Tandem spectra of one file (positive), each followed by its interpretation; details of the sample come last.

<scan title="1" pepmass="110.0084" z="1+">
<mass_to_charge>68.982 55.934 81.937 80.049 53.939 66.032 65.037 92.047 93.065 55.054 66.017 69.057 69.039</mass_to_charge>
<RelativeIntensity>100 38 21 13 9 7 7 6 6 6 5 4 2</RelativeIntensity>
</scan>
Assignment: Reads as inorganic or metal-containing ion. Confidence 0.80.

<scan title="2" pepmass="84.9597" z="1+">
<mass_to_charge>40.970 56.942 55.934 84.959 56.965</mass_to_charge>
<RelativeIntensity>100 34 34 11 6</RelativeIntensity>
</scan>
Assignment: Reads as inorganic or metal-containing ion. Confidence 0.80.

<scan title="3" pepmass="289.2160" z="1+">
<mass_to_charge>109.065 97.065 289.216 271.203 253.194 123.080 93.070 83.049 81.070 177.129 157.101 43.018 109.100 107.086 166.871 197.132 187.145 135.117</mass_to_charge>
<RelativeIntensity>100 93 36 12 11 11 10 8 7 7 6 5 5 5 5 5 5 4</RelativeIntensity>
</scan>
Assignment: [M+H]+ of C19H28O2; best candidate, uncertain: Testosterone, CC12CCC(=O)C=C1CCC1C2CCC2(C)C(O)CCC12. Likely class: Steroids and steroid derivatives. Confidence 0.62.
Structure candidates for C19H28O2 [M+H]+, most likely first: Testosterone, CC12CCC(=O)C=C1CCC1C2CCC2(C)C(O)CCC12, p=0.62; CC1CC2C(CCC3=CC(=O)CCC32C)C2CCC(O)C12, p=0.04; not listed, p=0.34
Assigned peaks: m/z 43.018 C2H3O+; m/z 81.070 C6H9+; m/z 83.049 C5H7O+; m/z 93.070 C7H9+ loss of C12H20O2; m/z 97.065 C6H9O+ loss of C13H20O; m/z 107.086 C8H11+ loss of C11H18O2; m/z 109.065 C7H9O+ loss of C12H20O; m/z 109.100 C8H13+ loss of C11H16O2; m/z 123.080 C8H11O+ loss of C11H18O; m/z 135.117 C10H15+ loss of C9H14O2; m/z 157.101 C12H13+ loss of C7H16O2; m/z 253.194 C19H25+ loss of 2 H2O; m/z 289.216 C19H29O2+ precursor

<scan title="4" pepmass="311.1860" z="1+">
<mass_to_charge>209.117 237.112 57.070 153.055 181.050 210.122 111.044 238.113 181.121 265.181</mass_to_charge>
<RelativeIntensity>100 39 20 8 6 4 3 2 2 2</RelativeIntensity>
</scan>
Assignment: Ion C17H27O5+, likely [M+H]+ of C17H26O5; structure open. Confidence 0.81.
Assigned peaks: m/z 57.070 C4H9+; m/z 153.055 C8H9O3+ loss of C9H18O2; m/z 181.050 C9H9O4+ loss of C8H18O; m/z 209.117 C12H17O3+ loss of C5H10O2; m/z 237.112 C13H17O4+ loss of C4H10O

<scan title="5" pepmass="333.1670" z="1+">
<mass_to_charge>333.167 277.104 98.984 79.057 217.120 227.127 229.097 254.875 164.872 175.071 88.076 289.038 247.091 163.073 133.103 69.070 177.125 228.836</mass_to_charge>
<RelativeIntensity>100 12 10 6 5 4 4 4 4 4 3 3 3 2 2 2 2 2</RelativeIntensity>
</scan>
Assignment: Tentative composition C17H26NaO5+.

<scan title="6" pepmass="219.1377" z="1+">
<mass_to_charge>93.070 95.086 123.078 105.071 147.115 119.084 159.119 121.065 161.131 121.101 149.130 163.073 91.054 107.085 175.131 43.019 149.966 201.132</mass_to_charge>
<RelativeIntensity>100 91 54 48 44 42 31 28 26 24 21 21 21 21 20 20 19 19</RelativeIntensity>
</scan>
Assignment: The ion is C14H19O2+.

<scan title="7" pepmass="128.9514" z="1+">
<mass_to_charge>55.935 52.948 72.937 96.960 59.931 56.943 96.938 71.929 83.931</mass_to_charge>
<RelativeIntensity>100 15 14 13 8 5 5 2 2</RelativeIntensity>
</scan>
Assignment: Reads as inorganic or metal-containing ion. Confidence 0.80.

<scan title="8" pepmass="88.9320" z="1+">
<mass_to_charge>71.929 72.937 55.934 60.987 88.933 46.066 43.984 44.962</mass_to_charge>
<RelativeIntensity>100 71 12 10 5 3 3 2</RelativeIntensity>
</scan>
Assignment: Reads as inorganic or metal-containing ion. Confidence 0.80.

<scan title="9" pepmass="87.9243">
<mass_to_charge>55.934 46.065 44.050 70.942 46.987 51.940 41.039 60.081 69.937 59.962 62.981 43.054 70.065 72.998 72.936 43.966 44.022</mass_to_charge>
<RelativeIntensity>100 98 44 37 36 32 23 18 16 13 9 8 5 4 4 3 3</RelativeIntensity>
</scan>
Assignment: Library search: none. No formula scored well.

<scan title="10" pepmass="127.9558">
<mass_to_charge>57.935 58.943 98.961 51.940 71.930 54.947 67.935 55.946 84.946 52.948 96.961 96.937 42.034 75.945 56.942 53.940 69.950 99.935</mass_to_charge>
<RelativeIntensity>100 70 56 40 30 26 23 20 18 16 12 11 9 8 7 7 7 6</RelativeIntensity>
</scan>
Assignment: Reads as inorganic or metal-containing ion. Confidence 0.80.

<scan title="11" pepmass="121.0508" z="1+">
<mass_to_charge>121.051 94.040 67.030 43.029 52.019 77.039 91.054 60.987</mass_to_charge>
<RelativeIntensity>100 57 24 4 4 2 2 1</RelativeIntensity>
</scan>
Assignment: [M+H]+ of C5H4N4, probably Purine, c1ncc2nc[nH]c2n1. Confidence 0.86.
Structure candidates for C5H4N4 [M+H]+, most likely first: Purine, c1ncc2nc[nH]c2n1, p=0.86; not listed, p=0.14
Assigned peaks: m/z 52.019 C3H2N+ loss of C2H3N3; m/z 67.030 C3H3N2+ loss of C2H2N2; m/z 94.040 C4H4N3+ loss of HCN; m/z 121.051 C5H5N4+ precursor

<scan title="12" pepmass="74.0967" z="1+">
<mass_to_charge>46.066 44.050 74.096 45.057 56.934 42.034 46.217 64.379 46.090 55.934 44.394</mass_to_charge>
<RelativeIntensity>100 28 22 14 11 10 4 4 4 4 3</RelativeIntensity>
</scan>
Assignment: Tentative composition C4H12N+. This spectrum alone may not be enough to confirm it. Confidence 0.54.
Assigned peaks: m/z 44.050 C2H6N+ loss of C2H6; m/z 46.066 C2H8N+ loss of C2H4; m/z 74.096 C4H12N+ precursor

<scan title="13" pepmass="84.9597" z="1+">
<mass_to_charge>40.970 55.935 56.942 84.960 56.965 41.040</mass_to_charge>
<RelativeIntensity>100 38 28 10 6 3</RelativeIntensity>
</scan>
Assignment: Reads as inorganic or metal-containing ion. Confidence 0.80.

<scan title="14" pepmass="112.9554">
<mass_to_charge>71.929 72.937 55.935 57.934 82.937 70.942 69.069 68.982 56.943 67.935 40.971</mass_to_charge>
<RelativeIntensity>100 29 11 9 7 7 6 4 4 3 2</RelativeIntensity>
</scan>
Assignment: Reads as inorganic or metal-containing ion. Confidence 0.80.

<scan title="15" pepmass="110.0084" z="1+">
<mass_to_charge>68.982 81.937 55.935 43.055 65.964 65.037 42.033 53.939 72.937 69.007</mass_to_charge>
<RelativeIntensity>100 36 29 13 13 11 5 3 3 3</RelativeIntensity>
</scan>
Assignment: Reads as inorganic or metal-containing ion. Confidence 0.80.

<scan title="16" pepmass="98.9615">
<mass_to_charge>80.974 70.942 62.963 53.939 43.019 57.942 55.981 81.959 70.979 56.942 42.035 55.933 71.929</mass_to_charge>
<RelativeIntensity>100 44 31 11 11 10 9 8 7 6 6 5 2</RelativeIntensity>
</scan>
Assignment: Reads as inorganic or metal-containing ion. Confidence 0.80.

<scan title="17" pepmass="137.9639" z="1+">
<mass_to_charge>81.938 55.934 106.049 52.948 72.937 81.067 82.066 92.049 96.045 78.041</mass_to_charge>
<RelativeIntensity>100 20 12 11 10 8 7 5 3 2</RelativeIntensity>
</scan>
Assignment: Reads as inorganic or metal-containing ion. Confidence 0.80.

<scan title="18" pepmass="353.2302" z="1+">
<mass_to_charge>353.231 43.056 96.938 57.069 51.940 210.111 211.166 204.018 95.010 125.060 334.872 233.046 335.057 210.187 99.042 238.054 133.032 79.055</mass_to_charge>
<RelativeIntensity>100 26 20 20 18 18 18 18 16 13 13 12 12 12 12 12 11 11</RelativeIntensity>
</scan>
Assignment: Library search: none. No formula scored well. By mass alone: 57.069 C4H9+.

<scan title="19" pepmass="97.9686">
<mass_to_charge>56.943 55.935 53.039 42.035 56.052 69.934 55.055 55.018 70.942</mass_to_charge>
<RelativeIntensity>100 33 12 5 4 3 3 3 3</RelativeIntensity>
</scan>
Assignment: Reads as inorganic or metal-containing ion. Confidence 0.80.

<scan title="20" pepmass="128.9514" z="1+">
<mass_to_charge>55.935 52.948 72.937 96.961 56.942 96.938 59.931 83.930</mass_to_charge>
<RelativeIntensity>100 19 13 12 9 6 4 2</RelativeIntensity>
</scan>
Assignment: Reads as inorganic or metal-containing ion. Confidence 0.80.

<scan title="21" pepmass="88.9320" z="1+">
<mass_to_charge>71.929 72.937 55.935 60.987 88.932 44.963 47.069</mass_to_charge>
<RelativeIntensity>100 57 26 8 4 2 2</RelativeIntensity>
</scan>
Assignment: Reads as inorganic or metal-containing ion. Confidence 0.80.

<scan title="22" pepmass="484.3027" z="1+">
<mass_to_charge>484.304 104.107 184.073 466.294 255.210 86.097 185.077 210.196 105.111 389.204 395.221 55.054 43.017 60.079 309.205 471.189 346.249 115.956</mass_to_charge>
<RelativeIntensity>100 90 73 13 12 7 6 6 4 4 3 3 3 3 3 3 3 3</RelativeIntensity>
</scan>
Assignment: A weak lead: LPC 14:0;O, C22H46NO8P, [M+H]+. Confidence 0.90.
Assigned peaks: m/z 86.097 C5H12N+; m/z 104.107 C5H14NO+; m/z 184.073 C5H15NO4P+; m/z 255.210 C19H27+; m/z 484.304 C22H47NO8P+ precursor

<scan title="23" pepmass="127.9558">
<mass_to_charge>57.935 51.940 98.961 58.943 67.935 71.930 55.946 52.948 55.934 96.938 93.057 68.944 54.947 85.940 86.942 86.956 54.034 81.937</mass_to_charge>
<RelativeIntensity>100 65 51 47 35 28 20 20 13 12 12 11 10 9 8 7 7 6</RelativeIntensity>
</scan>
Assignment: Reads as inorganic or metal-containing ion. Confidence 0.80.

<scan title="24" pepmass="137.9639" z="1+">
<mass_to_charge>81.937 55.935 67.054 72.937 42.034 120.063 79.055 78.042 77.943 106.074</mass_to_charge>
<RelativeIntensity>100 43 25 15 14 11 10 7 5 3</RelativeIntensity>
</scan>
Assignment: Reads as inorganic or metal-containing ion. Confidence 0.80.

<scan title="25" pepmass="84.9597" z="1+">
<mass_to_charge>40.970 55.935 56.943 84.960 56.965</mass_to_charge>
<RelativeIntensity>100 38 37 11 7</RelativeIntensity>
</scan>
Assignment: Reads as inorganic or metal-containing ion. Confidence 0.80.

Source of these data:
Source: Homo sapiens
MS platform: 6545 Q-TOF LC/MS
Sample: dose: 05 uL injection
Data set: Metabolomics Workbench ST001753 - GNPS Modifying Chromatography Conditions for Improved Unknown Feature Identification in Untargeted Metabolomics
